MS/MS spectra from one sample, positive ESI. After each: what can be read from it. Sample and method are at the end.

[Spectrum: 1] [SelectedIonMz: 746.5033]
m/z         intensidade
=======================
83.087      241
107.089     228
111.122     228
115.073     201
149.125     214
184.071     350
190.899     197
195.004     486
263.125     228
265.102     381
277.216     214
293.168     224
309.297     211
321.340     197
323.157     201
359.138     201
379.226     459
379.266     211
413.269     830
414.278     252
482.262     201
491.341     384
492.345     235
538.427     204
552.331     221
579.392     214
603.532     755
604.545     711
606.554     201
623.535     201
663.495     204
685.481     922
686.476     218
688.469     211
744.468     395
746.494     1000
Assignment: Precursor loses C2H4O2 to 686.476. Eluted at 9.9 min.

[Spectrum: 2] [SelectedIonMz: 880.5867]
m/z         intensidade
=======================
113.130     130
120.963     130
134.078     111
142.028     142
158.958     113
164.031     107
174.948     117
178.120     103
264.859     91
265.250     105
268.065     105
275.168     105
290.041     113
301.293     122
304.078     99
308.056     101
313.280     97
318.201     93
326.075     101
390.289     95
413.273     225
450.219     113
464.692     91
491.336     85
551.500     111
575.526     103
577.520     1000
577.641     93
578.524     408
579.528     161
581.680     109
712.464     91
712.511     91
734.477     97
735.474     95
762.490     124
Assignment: Best ion formula, uncertain: C45H87NO13P+. Eluted at 9.9 min.

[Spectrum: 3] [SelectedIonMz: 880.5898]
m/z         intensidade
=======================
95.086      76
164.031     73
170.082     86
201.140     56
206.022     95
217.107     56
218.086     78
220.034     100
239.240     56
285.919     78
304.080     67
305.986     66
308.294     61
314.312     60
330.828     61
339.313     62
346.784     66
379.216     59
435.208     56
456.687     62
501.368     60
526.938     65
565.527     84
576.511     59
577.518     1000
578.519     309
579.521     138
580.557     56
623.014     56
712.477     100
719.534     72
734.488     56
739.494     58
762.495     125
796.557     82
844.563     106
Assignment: Precursor loses 2 H2O to 844.563. Best ion formula, uncertain: C45H87NO13P+. Likely class: Glycerophospholipids. Eluted at 9.1 min.
Possible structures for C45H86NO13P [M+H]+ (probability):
  CCCCCCCCC=CCCCCCCCC(=O)OC(COC(=O)CCCCCCCCCCCCCCC)COP(=O)(O)OCCNC1OC(CO)C(O)C(O)C1O, p=0.14
  CCCCCCCCC=CCCCCCCCC(=O)OC(COC(=O)CCCCCCCCCCCCCCC)COP(=O)(O)OCCNCC1(O)OCC(O)C(O)C1O, p=0.08
  none of these, p=0.78

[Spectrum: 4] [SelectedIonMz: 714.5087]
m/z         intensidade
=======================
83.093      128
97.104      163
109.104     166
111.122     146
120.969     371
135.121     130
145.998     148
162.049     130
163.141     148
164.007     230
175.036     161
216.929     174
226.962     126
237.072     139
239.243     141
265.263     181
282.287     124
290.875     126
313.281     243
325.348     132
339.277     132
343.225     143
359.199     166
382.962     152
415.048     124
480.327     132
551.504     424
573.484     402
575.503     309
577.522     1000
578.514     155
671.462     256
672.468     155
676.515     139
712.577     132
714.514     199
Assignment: Precursor loses C2H8NO4P to 573.484. Eluted at 11.6 min.

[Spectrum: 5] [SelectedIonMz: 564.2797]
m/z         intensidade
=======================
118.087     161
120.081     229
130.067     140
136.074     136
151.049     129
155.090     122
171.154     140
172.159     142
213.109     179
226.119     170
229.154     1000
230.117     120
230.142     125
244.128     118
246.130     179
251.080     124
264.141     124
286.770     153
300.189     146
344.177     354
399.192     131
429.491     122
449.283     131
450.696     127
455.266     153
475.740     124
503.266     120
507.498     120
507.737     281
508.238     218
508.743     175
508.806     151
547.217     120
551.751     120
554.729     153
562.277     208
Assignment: Small ions: 120.081 C8H10N+, 118.087 C5H12NO2+. Eluted at 4.6 min.

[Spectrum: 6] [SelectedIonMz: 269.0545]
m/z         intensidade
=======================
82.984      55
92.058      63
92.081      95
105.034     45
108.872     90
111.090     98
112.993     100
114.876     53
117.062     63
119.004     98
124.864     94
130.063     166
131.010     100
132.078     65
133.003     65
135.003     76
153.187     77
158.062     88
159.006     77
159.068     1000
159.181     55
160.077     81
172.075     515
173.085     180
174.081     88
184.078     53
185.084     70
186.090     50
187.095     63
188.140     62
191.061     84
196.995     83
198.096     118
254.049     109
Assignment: Tentative formulas, best first: C9H12F3N2O2S+ (61% of fragment height). Eluted at 6.5 min.

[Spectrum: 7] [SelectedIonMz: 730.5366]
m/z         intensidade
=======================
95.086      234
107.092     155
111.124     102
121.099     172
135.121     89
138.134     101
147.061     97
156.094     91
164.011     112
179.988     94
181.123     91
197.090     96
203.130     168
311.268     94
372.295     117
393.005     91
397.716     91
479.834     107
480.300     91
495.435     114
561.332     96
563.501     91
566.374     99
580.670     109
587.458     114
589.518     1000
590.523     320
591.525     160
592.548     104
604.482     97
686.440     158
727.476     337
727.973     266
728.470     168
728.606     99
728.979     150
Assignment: Precursor loses C2H8NO4P to 589.518. Ion formula C40H77NO8P+; adduct and structure open. Eluted at 10.2 min.

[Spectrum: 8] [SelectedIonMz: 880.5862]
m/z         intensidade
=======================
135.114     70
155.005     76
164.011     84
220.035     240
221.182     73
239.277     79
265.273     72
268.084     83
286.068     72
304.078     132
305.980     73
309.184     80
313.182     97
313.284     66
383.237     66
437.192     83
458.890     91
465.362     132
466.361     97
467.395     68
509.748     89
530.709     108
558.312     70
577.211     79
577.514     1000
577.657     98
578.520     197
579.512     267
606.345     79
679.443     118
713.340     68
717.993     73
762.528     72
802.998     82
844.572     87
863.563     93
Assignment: Best ion formula, uncertain: C45H87NO13P+. A better scan would help confirm this. Eluted at 8.6 min.

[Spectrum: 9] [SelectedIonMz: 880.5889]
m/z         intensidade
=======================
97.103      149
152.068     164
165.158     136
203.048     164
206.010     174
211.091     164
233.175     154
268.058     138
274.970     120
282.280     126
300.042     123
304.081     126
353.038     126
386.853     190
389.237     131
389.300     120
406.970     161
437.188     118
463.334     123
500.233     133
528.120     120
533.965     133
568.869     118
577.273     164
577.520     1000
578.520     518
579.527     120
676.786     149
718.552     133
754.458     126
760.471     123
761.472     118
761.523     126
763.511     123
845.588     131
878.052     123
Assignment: Best ion formula, uncertain: C45H87NO13P+. Likely class: Glycerophospholipids. Eluted at 8.1 min.

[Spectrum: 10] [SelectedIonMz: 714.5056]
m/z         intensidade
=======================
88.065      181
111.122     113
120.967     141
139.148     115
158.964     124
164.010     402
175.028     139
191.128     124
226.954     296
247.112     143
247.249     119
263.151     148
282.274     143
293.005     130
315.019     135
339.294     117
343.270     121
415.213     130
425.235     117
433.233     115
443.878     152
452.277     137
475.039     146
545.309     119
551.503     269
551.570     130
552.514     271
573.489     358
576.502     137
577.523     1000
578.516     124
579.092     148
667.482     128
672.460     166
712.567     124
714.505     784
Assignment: Precursor loses C3H6 to 672.460. Best ion formula, uncertain: C39H73NO8P+. This spectrum alone may not be enough to confirm it. Eluted at 12.2 min.

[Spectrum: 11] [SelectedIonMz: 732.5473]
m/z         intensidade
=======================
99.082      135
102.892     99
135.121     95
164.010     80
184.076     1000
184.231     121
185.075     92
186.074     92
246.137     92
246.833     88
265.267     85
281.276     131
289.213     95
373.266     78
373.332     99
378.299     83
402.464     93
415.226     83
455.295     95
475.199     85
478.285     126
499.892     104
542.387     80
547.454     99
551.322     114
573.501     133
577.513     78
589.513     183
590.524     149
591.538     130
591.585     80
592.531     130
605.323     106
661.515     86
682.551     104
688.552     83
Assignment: Tentatively the lipid PE 35:1 (C40H78NO8P, [M+H]+). A better scan would help confirm this. Eluted at 9.2 min.

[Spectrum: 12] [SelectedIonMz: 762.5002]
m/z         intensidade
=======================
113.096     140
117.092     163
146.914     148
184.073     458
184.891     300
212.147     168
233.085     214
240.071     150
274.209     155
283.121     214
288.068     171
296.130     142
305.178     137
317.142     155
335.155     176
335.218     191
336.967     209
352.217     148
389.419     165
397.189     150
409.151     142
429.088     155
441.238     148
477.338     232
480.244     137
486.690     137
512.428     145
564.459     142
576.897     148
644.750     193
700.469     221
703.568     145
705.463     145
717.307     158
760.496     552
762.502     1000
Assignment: Small ions: 117.092 C6H13O2+. Eluted at 10.0 min.

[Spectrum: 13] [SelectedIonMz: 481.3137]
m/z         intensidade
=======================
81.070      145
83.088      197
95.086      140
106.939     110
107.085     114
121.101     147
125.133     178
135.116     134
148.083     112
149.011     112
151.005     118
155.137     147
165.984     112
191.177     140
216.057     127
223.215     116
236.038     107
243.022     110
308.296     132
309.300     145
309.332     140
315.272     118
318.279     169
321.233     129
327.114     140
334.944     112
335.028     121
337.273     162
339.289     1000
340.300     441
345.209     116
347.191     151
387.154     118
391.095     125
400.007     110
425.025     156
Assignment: Small ions: 135.116 C10H15+, 125.133 C9H17+, 121.101 C9H13+, 107.085 C8H11+, 95.086 C7H11+, 81.070 C6H9+. Eluted at 6.8 min.

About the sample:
Species named by the depositors: Homo sapiens
MS platform: maXis
Preparation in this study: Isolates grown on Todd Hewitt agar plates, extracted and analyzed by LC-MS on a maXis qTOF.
Medium: Todd Hewitt agar
Material: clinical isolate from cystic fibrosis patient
Data set: CF Strains Todd Hewitt Agar
